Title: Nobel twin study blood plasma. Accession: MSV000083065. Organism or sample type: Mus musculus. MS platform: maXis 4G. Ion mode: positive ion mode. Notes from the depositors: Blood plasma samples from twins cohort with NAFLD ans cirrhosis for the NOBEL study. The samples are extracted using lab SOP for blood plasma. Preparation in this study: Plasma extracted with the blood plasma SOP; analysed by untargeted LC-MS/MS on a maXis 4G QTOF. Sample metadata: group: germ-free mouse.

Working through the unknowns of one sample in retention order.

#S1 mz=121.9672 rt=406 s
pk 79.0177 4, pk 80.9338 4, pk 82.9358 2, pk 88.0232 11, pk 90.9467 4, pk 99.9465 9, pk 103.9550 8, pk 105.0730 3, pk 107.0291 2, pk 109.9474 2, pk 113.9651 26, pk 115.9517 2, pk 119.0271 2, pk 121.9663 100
Likely inorganic or metal-containing ion.

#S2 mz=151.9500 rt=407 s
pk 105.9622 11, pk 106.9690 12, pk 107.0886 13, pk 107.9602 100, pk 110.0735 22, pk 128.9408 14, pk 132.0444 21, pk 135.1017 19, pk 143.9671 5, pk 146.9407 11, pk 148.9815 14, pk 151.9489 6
Likely inorganic or metal-containing ion.

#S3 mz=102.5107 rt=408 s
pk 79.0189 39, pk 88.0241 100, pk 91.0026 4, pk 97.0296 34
No annotation.

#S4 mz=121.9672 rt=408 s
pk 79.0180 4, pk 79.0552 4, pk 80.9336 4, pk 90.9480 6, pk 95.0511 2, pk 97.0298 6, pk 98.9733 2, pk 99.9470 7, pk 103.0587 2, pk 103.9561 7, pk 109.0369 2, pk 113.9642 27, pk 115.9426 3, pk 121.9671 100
Likely inorganic or metal-containing ion.

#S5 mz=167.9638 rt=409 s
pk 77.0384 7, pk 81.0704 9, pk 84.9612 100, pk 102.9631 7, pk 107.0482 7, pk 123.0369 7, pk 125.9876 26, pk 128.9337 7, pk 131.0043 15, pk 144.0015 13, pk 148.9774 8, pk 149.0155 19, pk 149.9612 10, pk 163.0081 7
Not annotated.

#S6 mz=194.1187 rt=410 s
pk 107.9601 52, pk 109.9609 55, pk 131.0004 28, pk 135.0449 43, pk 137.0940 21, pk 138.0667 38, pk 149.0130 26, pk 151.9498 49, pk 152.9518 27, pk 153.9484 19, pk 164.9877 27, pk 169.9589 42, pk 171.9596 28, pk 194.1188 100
Tentative composition C11H16NO2+. A better scan would help confirm this. Some main peaks are unassigned, so the spectrum may be mixed.

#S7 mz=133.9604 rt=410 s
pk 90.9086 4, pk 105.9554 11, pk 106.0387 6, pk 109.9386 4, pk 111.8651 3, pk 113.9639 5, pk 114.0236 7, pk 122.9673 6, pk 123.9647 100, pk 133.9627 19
Likely inorganic or metal-containing ion. A better scan would help confirm this.

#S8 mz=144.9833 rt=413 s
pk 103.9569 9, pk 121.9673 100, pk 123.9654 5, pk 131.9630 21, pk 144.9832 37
Tentative composition C5H2N2NaS+. This spectrum alone may not be enough to confirm it. Some main peaks are unassigned, so the spectrum may be mixed.

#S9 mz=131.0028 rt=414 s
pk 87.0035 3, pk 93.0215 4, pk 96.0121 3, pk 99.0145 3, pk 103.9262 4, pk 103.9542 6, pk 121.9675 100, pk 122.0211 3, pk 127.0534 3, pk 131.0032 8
Likely inorganic or metal-containing ion.

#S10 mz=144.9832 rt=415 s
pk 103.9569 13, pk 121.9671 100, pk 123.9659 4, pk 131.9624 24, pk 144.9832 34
Tentative composition C5H2N2NaS+. This spectrum alone may not be enough to confirm it. Some main peaks are unassigned, so the spectrum may be mixed.

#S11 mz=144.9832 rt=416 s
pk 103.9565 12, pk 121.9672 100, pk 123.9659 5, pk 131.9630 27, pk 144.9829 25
Likely inorganic or metal-containing ion. A better scan would help confirm this.

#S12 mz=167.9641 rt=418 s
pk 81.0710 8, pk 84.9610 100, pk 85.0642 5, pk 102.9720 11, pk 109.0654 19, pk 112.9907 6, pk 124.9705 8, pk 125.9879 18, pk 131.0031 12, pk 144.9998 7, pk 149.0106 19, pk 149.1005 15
Likely calcium adduct ion: CaCH6NO4S+.

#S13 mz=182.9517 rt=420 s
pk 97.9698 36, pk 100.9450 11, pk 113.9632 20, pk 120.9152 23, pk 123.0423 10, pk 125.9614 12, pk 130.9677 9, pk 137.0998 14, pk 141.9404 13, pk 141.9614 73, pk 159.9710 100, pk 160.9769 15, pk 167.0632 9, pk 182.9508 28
Likely inorganic or metal-containing ion.

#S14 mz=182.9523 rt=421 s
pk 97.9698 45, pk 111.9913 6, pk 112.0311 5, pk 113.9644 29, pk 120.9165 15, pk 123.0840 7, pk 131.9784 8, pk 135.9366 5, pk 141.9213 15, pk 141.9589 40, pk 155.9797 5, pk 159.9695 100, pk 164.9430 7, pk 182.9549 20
Likely inorganic or metal-containing ion.

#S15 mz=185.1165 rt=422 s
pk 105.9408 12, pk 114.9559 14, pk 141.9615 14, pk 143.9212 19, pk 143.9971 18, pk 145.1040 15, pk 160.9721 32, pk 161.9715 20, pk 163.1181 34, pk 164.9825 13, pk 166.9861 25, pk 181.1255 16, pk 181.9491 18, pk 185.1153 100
No annotation.

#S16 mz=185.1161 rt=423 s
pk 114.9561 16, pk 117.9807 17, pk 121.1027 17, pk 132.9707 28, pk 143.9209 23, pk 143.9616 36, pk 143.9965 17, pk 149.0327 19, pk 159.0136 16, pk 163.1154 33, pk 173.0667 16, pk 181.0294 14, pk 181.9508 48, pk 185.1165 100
No annotation.

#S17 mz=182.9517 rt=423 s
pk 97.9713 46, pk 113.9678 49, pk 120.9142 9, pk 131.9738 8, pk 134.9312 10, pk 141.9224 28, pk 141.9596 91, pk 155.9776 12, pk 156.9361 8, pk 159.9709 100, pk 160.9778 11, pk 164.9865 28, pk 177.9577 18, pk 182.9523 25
Likely inorganic or metal-containing ion.

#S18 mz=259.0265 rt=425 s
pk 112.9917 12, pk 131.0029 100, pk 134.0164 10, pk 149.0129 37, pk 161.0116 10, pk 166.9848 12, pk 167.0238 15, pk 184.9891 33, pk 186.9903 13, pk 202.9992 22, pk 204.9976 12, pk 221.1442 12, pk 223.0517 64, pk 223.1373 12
Losses from the precursor: HCl to 223.0517, 3 H2O to 204.9976.

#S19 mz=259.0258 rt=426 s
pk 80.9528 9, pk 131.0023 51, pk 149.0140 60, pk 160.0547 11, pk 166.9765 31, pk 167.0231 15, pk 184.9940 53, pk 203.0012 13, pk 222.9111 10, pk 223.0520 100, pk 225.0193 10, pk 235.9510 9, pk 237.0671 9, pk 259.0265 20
Losses from the precursor: HCl to 223.0520.

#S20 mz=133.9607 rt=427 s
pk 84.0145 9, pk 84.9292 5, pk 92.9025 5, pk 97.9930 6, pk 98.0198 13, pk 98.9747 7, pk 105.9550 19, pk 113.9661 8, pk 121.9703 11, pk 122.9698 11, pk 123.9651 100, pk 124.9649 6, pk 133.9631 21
Likely inorganic or metal-containing ion. A better scan would help confirm this.

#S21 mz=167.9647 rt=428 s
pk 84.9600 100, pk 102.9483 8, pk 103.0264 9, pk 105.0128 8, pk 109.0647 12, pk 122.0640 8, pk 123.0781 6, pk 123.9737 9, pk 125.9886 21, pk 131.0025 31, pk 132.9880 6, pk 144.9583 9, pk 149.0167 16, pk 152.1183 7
Likely calcium adduct ion: CaC4H3N3Cl+.

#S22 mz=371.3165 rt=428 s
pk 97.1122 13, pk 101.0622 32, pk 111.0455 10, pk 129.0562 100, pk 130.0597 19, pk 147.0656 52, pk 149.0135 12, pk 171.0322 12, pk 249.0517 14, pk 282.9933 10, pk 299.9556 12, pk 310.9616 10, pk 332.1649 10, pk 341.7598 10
The ion is C22H43O4+.

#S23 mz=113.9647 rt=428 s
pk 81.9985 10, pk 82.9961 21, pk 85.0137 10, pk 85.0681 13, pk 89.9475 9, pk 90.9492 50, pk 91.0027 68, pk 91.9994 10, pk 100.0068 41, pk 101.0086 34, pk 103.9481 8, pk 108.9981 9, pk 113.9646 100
Likely iron adduct ion: FeC2H4NO+. A better scan would help confirm this.

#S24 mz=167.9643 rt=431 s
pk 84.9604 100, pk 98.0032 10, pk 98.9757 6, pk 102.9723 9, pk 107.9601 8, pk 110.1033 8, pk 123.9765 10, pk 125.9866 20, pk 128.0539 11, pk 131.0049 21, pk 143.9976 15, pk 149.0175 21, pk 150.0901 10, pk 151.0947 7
Likely calcium adduct ion: CaC4H3N3Cl+.

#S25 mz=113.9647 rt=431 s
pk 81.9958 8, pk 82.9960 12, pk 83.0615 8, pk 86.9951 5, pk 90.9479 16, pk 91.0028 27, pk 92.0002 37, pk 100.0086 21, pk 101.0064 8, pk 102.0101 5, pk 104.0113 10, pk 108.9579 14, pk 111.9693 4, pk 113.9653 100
Likely iron adduct ion: FeC2H4NO+. A better scan would help confirm this.

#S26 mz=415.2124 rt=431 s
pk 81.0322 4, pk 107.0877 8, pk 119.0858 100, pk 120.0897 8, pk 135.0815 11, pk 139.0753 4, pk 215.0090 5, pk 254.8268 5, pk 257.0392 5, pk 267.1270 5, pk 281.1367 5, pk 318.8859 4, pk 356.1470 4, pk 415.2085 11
C24H31O6+; most likely C24H30O6 as [M+H]+. No structure assigned.
Annotated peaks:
135.0815 C9H11O+
119.0858 C9H11+

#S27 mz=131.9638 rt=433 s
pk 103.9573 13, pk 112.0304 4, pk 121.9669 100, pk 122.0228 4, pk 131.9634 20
Likely inorganic or metal-containing ion.

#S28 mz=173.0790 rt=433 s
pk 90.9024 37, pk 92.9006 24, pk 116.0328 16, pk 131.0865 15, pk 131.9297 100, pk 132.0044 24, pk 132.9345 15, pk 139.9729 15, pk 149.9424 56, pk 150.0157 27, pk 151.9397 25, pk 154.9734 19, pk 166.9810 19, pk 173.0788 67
Tentative composition C6H14NaO4+. This spectrum alone may not be enough to confirm it. Some main peaks are unassigned, so the spectrum may be mixed.

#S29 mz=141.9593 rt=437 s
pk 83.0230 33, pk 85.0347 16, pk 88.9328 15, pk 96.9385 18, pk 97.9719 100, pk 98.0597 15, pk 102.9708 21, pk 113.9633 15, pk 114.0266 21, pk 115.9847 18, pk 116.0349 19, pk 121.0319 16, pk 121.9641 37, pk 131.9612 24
Likely inorganic or metal-containing ion.
